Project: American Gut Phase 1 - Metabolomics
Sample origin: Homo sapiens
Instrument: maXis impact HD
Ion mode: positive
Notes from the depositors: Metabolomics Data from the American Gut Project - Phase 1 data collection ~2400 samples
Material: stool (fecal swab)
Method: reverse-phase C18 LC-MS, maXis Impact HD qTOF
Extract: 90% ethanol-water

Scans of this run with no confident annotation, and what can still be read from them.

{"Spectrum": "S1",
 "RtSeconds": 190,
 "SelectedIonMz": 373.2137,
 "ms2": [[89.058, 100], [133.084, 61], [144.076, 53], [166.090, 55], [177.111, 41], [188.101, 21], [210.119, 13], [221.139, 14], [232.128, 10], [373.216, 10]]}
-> Probably not a sample metabolite as such: magnesium adduct ion, MgC11H33N4O8+.

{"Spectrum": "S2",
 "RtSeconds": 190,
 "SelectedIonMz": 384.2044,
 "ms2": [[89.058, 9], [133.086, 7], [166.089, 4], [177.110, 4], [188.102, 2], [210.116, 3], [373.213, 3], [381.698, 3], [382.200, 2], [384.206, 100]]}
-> By mass alone: 133.086 C6H13O3+.

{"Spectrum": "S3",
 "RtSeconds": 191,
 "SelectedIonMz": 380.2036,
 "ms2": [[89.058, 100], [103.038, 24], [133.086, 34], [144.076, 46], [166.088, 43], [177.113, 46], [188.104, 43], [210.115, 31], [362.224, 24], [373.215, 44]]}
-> By mass alone: 144.076 C5H10N3O2+, 133.086 C6H13O3+.
